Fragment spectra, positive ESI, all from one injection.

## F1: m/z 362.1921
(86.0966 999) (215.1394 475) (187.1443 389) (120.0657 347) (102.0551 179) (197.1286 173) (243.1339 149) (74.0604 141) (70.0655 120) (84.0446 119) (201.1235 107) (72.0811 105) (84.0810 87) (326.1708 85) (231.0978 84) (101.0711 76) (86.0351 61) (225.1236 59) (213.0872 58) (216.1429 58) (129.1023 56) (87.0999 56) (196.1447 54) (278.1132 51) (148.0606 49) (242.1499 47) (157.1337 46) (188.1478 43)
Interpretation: [M+H]+ of C15H27N3O7; a weak lead is Leu-Thr-Glu, CC(C)CC(N)C(=O)NC(C(=O)NC(CCC(=O)O)C(=O)O)C(C)O or something close to it. Likely class: Polypeptides. (p = 0.51). tR 36 s.
Fragment ions: 326.1708 C15H24N3O5+ loss of 2 H2O; 278.1132 C13H16N3O4+ loss of C2H12O3; 243.1339 C11H19N2O4+; 242.1499 C11H20N3O3+; 231.0978 C9H15N2O5+; 225.1236 C11H17N2O3+; 215.1394 C10H19N2O3+; 213.0872 C9H13N2O4+; 201.1235 C9H17N2O3+; 197.1286 C10H17N2O2+; 196.1447 C10H18N3O+; 187.1443 C9H19N2O2+; 157.1337 C8H17N2O+; 148.0606 C5H10NO4+; 102.0551 C4H8NO2+; 101.0711 C4H9N2O+; 86.0966 C5H12N+; 84.0810 C5H10N+; 84.0446 C4H6NO+; 74.0604 C3H8NO+; 72.0811 C4H10N+; 70.0655 C4H8N+
Ranked candidates for C15H27N3O7 [M+H]+: Leu-Glu-Thr, CC(C)CC(N)C(=O)NC(CCC(=O)O)C(=O)NC(C(=O)O)C(C)O, p=0.09; Ile-Glu-Thr, CCC(C)C(N)C(=O)NC(CCC(=O)O)C(=O)NC(C(=O)O)C(C)O, p=0.05; Leu-Thr-Glu, CC(C)CC(N)C(=O)NC(C(=O)NC(CCC(=O)O)C(=O)O)C(C)O, p=0.04; not listed, p=0.82

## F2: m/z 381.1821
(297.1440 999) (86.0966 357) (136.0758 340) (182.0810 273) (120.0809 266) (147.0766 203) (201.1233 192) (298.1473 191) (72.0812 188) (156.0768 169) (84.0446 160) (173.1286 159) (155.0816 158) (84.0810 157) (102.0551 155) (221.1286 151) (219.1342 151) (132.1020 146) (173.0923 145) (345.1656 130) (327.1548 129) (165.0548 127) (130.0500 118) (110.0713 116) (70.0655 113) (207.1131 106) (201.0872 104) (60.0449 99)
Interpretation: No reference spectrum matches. Candidate ion formulas, none certain: C19H29N2O4S+, score 0.18. Fragments with one fitting formula: 147.0766 C5H11N2O3+, 130.0500 C5H8NO3+, 102.0551 C4H8NO2+, 86.0966 C5H12N+, 84.0810 C5H10N+, 84.0446 C4H6NO+, 72.0812 C4H10N+, 70.0655 C4H8N+, 60.0449 C2H6NO+. tR 36 s.

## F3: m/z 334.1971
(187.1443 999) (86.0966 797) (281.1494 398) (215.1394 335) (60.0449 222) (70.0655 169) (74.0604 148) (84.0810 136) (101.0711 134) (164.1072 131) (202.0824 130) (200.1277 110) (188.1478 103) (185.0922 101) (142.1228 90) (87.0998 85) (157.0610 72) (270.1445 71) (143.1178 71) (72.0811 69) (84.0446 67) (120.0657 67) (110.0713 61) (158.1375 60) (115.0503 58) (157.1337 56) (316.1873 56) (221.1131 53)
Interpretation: [M+H]+ of C14H27N3O6; a weak lead is Leu-Thr-Thr, CC(C)CC(N)C(=O)NC(C(=O)NC(C(=O)O)C(C)O)C(C)O or something close to it. (p = 0.51). tR 35 s.
Fragment ions: 316.1873 C14H26N3O5+ loss of H2O; 281.1494 C14H21N2O4+ loss of 2 H2O + NH3; 270.1445 C12H20N3O4+ loss of C2H8O2; 221.1131 C8H17N2O5+; 215.1394 C10H19N2O3+; 202.0824 C7H12N3O4+; 200.1277 C10H18NO3+; 187.1443 C9H19N2O2+; 185.0922 C8H13N2O3+; 164.1072 C10H14NO+; 157.1337 C8H17N2O+; 157.0610 C6H9N2O3+; 143.1178 C7H15N2O+; 142.1228 C8H16NO+; 115.0503 C4H7N2O2+; 110.0713 C5H8N3+; 101.0711 C4H9N2O+; 86.0966 C5H12N+; 84.0810 C5H10N+; 84.0446 C4H6NO+; 74.0604 C3H8NO+; 72.0811 C4H10N+; 70.0655 C4H8N+; 60.0449 C2H6NO+
Ranked candidates for C14H27N3O6 [M+H]+: Leu-Thr-Thr, CC(C)CC(N)C(=O)NC(C(=O)NC(C(=O)O)C(C)O)C(C)O, p=0.28; Ile-Thr-Thr, CCC(C)C(N)C(=O)NC(C(=O)NC(C(=O)O)C(C)O)C(C)O, p=0.08; not listed, p=0.64

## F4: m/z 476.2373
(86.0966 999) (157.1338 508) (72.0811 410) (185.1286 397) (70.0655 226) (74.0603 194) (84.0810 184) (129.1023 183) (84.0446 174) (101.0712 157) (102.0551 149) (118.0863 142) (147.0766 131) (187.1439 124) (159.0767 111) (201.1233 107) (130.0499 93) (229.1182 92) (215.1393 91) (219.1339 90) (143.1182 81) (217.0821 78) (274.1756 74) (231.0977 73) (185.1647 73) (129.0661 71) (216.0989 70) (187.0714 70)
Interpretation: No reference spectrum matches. Formula: undetermined. Fragments with one fitting formula: 147.0766 C5H11N2O3+, 130.0499 C5H8NO3+, 118.0863 C5H12NO2+, 102.0551 C4H8NO2+, 101.0712 C4H9N2O+, 86.0966 C5H12N+, 84.0810 C5H10N+, 84.0446 C4H6NO+, 74.0603 C3H8NO+, 72.0811 C4H10N+, 70.0655 C4H8N+. tR 37 s.

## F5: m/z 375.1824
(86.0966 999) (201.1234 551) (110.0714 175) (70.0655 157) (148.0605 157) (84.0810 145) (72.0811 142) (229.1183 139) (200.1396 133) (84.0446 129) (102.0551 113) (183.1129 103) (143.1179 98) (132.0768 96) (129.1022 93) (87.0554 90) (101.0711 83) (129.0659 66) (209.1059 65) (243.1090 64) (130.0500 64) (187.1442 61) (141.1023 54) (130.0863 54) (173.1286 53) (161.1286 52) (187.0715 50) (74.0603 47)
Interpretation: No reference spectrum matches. Formula: undetermined. Fragments with one fitting formula: 130.0500 C5H8NO3+, 129.0659 C5H9N2O2+, 102.0551 C4H8NO2+, 101.0711 C4H9N2O+, 87.0554 C3H7N2O+, 86.0966 C5H12N+, 84.0810 C5H10N+, 84.0446 C4H6NO+, 72.0811 C4H10N+, 70.0655 C4H8N+. tR 38 s.

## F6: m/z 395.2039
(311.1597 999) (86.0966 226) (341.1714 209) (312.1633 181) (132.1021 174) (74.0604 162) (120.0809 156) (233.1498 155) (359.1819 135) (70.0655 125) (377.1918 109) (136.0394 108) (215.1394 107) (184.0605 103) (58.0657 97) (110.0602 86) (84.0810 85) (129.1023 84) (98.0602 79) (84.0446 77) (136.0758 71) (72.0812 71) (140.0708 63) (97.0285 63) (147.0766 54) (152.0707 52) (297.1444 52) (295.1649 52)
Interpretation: Ion C16H31N2O9+, likely [M+H]+ of C16H30N2O9; structure open. Likely class: Carboxylic acids and derivatives. (p = 0.85). tR 39 s.
Fragment ions: 377.1918 C16H29N2O8+ loss of H2O; 359.1819 C16H27N2O7+ loss of 2 H2O; 341.1714 C16H25N2O6+ loss of 3 H2O; 311.1597 C15H23N2O5+ loss of CH8O4; 297.1444 C14H21N2O5+ loss of C2H10O4; 295.1649 C15H23N2O4+; 233.1498 C10H21N2O4+; 215.1394 C10H19N2O3+; 184.0605 C8H10NO4+; 152.0707 C8H10NO2+; 147.0766 C5H11N2O3+; 140.0708 C7H10NO2+; 136.0758 C8H10NO+; 136.0394 C7H6NO2+; 132.1021 C6H14NO2+; 110.0602 C6H8NO+; 98.0602 C5H8NO+; 97.0285 C5H5O2+; 86.0966 C5H12N+; 84.0810 C5H10N+; 84.0446 C4H6NO+; 74.0604 C3H8NO+; 72.0812 C4H10N+; 70.0655 C4H8N+; 58.0657 C3H8N+

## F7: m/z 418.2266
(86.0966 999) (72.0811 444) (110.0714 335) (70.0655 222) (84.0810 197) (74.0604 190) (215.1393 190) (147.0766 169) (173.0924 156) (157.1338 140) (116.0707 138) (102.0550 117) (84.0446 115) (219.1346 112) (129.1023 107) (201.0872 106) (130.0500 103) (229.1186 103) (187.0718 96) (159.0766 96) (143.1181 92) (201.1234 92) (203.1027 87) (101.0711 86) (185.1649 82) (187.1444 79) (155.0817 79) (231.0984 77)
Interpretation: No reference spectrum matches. Formula: undetermined. Fragments with one fitting formula: 159.0766 C6H11N2O3+, 147.0766 C5H11N2O3+, 130.0500 C5H8NO3+, 116.0707 C5H10NO2+, 102.0550 C4H8NO2+, 101.0711 C4H9N2O+, 86.0966 C5H12N+, 84.0810 C5H10N+, 84.0446 C4H6NO+, 74.0604 C3H8NO+, 72.0811 C4H10N+, 70.0655 C4H8N+. tR 35 s.

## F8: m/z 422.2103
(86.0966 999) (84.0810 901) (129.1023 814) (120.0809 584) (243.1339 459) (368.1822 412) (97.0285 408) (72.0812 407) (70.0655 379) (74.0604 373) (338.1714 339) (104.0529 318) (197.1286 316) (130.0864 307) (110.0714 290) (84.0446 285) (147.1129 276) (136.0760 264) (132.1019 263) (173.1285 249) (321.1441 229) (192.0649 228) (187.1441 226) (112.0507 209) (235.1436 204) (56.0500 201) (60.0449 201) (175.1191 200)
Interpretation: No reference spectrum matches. Candidate ion formulas, none certain: C21H32N3O4S+, score 0.20. Fragments with one fitting formula: 147.1129 C6H15N2O2+, 86.0966 C5H12N+, 84.0810 C5H10N+, 84.0446 C4H6NO+, 74.0604 C3H8NO+, 72.0812 C4H10N+, 70.0655 C4H8N+, 60.0449 C2H6NO+, 56.0500 C3H6N+. tR 32 s.

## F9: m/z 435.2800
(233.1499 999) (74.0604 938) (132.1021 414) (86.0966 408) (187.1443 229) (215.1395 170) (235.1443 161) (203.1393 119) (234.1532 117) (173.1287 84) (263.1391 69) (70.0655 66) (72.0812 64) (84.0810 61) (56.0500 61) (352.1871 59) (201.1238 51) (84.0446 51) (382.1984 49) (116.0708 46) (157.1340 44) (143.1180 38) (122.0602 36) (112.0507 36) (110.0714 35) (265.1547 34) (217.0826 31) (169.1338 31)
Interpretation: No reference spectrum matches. Formula: undetermined. Fragments with one fitting formula: 86.0966 C5H12N+, 84.0810 C5H10N+, 84.0446 C4H6NO+, 74.0604 C3H8NO+, 72.0812 C4H10N+, 70.0655 C4H8N+, 56.0500 C3H6N+. tR 39 s.

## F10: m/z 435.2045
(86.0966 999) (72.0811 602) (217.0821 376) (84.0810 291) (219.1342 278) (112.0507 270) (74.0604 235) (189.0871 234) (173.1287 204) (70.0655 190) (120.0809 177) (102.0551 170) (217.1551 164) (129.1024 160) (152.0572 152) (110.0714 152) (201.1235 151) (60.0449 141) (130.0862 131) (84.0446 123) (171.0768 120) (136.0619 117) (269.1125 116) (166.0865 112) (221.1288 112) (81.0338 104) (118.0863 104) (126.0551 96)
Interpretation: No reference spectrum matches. Formula: undetermined. Fragments with one fitting formula: 118.0863 C5H12NO2+, 102.0551 C4H8NO2+, 86.0966 C5H12N+, 84.0810 C5H10N+, 84.0446 C4H6NO+, 81.0338 C5H5O+, 74.0604 C3H8NO+, 72.0811 C4H10N+, 70.0655 C4H8N+, 60.0449 C2H6NO+. tR 32 s.

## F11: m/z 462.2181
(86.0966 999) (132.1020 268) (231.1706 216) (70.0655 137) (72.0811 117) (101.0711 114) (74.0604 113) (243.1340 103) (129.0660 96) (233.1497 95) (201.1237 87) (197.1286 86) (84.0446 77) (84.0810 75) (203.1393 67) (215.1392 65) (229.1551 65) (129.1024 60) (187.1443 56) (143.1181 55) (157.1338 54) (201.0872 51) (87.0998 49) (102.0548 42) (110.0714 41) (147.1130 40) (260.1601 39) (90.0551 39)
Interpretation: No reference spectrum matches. Formula: undetermined. Fragments with one fitting formula: 129.0660 C5H9N2O2+, 101.0711 C4H9N2O+, 86.0966 C5H12N+, 84.0810 C5H10N+, 84.0446 C4H6NO+, 74.0604 C3H8NO+, 72.0811 C4H10N+, 70.0655 C4H8N+. tR 42 s.

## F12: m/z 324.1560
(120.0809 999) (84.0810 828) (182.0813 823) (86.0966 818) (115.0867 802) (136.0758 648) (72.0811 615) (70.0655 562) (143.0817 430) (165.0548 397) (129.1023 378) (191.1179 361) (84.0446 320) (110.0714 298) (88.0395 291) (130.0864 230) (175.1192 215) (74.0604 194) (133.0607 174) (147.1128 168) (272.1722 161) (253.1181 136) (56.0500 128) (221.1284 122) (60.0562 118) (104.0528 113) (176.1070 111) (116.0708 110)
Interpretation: [M+H]+ of C15H21N3O5; a weak lead is Ala-Ala-Tyr, CC(N)C(=O)NC(C)C(=O)NC(Cc1ccc(O)cc1)C(=O)O or something close to it. (p = 0.58). tR 37 s.
Fragment ions: 253.1181 C12H17N2O4+ loss of C3H5NO; 221.1284 C12H17N2O2+; 191.1179 C11H15N2O+; 182.0813 C9H12NO3+; 176.1070 C11H14NO+; 165.0548 C9H9O3+; 147.1128 C6H15N2O2+; 143.0817 C6H11N2O2+; 136.0758 C8H10NO+; 133.0607 C4H9N2O3+; 130.0864 C6H12NO2+; 116.0708 C5H10NO2+; 115.0867 C5H11N2O+; 110.0714 C5H8N3+; 88.0395 C3H6NO2+; 86.0966 C5H12N+; 84.0810 C5H10N+; 84.0446 C4H6NO+; 74.0604 C3H8NO+; 72.0811 C4H10N+; 70.0655 C4H8N+; 56.0500 C3H6N+
Ranked candidates for C15H21N3O5 [M+H]+: Ala-Ala-Tyr, CC(N)C(=O)NC(C)C(=O)NC(Cc1ccc(O)cc1)C(=O)O, p=0.58; not listed, p=0.42

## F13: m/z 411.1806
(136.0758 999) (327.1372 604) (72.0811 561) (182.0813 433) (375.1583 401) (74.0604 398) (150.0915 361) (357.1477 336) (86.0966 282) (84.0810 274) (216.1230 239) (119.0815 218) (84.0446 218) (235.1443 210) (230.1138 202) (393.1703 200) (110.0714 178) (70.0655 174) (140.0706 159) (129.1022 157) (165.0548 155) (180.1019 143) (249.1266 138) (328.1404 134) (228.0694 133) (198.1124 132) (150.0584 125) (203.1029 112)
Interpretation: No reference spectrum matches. Candidate ion formulas, none certain: C20H28KN4O3+, score 0.63. Top candidate: [M+K]+ of C20H28N4O3. Under C20H28KN4O3+: main product ions: 393.1703 C20H26KN4O2+, 375.1583 C20H24KN4O+, 357.1477 C20H22KN4+, 327.1372 C18H24KO3+, 235.1443 C13H19N2O2+, 198.1124 C10H16NO3+, 182.0813 C9H12NO3+, 180.1019 C10H14NO2+, 150.0915 C9H12NO+, 140.0706 C7H10NO2+, 136.0758 C8H10NO+, 119.0815 C4H11N2O2+, 110.0714 C5H8N3+, 86.0966 C5H12N+, 84.0810 C5H10N+, 84.0446 C4H6NO+, 74.0604 C3H8NO+, 72.0811 C4H10N+, 70.0655 C4H8N+. Neutral losses: H2O to 393.1703, 2 H2O to 375.1583, 3 H2O to 357.1477. tR 36 s.

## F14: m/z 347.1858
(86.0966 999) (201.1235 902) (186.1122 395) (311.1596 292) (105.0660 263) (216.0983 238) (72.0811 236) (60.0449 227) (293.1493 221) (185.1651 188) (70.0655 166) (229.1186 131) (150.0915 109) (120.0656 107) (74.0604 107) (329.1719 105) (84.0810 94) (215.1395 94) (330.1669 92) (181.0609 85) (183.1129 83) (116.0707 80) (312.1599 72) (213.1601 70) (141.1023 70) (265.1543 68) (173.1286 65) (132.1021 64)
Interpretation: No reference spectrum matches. Formula: undetermined. Fragments with one fitting formula: 116.0707 C5H10NO2+, 105.0660 C3H9N2O2+, 86.0966 C5H12N+, 84.0810 C5H10N+, 74.0604 C3H8NO+, 72.0811 C4H10N+, 70.0655 C4H8N+, 60.0449 C2H6NO+. tR 40 s.

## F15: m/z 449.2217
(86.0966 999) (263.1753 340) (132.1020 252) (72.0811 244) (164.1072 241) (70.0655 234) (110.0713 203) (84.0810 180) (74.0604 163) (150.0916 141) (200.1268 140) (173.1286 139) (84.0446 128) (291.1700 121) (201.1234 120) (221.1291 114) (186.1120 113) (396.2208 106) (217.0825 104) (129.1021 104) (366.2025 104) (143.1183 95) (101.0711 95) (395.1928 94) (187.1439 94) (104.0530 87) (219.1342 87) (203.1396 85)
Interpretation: Ion formula probably C18H33N4O9+. A better scan would help confirm this. (p = 0.65). tR 42 s.
Fragment ions: 395.1928 C18H27N4O6+ loss of 3 H2O; 291.1700 C16H23N2O3+; 263.1753 C15H23N2O2+; 221.1291 C12H17N2O2+; 219.1342 C9H19N2O4+; 217.0825 C8H13N2O5+; 203.1396 C9H19N2O3+; 201.1234 C9H17N2O3+; 187.1439 C9H19N2O2+; 186.1120 C9H16NO3+; 173.1286 C8H17N2O2+; 164.1072 C10H14NO+; 150.0916 C9H12NO+; 143.1183 C7H15N2O+; 132.1020 C6H14NO2+; 110.0713 C5H8N3+; 101.0711 C4H9N2O+; 86.0966 C5H12N+; 84.0810 C5H10N+; 84.0446 C4H6NO+; 74.0604 C3H8NO+; 72.0811 C4H10N+; 70.0655 C4H8N+

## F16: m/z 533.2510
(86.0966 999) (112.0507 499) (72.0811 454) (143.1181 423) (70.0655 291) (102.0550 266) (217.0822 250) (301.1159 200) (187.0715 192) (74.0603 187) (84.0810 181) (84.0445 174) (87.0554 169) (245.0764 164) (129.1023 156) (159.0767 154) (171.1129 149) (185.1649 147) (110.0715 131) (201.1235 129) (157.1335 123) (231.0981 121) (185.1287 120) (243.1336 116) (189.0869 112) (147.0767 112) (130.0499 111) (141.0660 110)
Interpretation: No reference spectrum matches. Formula: undetermined. Fragments with one fitting formula: 159.0767 C6H11N2O3+, 141.0660 C6H9N2O2+, 130.0499 C5H8NO3+, 102.0550 C4H8NO2+, 87.0554 C3H7N2O+, 86.0966 C5H12N+, 84.0810 C5H10N+, 84.0445 C4H6NO+, 74.0603 C3H8NO+, 72.0811 C4H10N+, 70.0655 C4H8N+. tR 42 s.

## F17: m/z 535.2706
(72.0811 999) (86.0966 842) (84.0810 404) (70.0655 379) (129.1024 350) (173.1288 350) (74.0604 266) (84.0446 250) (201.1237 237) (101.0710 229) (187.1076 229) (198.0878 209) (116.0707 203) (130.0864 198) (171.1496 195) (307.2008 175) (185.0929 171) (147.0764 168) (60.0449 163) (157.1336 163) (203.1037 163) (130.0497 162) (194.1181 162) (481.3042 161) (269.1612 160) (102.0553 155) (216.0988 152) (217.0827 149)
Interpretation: Ion C21H39N6O10+, likely [M+H]+ of C21H38N6O10; structure open. A better scan would help confirm this. (p = 0.72). tR 32 s.
Fragment ions: 307.2008 C17H27N2O3+; 216.0988 C8H14N3O4+; 201.1237 C9H17N2O3+; 198.0878 C8H12N3O3+; 194.1181 C11H16NO2+; 187.1076 C8H15N2O3+; 185.0929 C8H13N2O3+; 173.1288 C8H17N2O2+; 171.1496 C9H19N2O+; 157.1336 C8H17N2O+; 147.0764 C5H11N2O3+; 130.0864 C6H12NO2+; 130.0497 C5H8NO3+; 116.0707 C5H10NO2+; 102.0553 C4H8NO2+; 101.0710 C4H9N2O+; 86.0966 C5H12N+; 84.0810 C5H10N+; 84.0446 C4H6NO+; 74.0604 C3H8NO+; 72.0811 C4H10N+; 70.0655 C4H8N+; 60.0449 C2H6NO+
Ranked candidates for C21H38N6O10 [M+H]+: CC(C)C(N)C(=O)NC(C(=O)NC(CC(N)=O)C(=O)NC(C(=O)NC(C(=O)O)C(C)O)C(C)O)C(C)O, p=0.09; CC(N)C(=O)NCC(=O)NC(CO)C(=O)NC(C(=O)NC(C(=O)NC(C(=O)O)C(C)O)C(C)O)C(C)C (in silico), p=0.03; not listed, p=0.88

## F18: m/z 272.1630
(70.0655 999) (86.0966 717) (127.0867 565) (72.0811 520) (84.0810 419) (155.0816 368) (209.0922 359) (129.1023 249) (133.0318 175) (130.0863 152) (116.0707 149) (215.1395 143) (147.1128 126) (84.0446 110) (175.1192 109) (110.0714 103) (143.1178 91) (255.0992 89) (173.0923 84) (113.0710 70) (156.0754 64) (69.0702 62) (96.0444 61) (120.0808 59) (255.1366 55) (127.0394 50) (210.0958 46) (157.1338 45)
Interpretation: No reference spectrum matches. Formula: undetermined. Fragments with one fitting formula: 116.0707 C5H10NO2+, 86.0966 C5H12N+, 84.0810 C5H10N+, 84.0446 C4H6NO+, 72.0811 C4H10N+, 70.0655 C4H8N+, 69.0702 C5H9+. tR 33 s.

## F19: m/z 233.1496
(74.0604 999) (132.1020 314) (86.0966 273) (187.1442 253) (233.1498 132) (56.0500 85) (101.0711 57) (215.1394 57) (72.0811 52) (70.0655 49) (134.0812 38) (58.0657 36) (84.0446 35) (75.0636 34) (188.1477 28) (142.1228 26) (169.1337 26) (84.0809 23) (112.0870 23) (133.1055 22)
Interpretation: Ion C10H21N2O4+, likely [M+H]+ of C10H20N2O4; structure open. Likely class: Carboxylic acids and derivatives. (p = 0.98). tR 34 s.
Fragment ions: 233.1498 C10H21N2O4+ (precursor); 215.1394 C10H19N2O3+ loss of H2O; 187.1442 C9H19N2O2+ loss of CH2O2; 132.1020 C6H14NO2+; 101.0711 C4H9N2O+; 86.0966 C5H12N+; 74.0604 C3H8NO+; 72.0811 C4H10N+; 70.0655 C4H8N+; 56.0500 C3H6N+
Ranked candidates for C10H20N2O4 [M+H]+: Threonylleucine, CC(C)CC(NC(=O)C(N)C(C)O)C(=O)O, p=0.30; Thr-Ile, CCC(C)C(NC(=O)C(N)C(C)O)C(=O)O, p=0.10; not listed, p=0.60

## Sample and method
Organism: Mus musculus
Mass spectrometer: QExactive
Strain: DBA/2J
Material: feces
Time: 2 weeks
Study: Mouse Paroxetine administration
MassIVE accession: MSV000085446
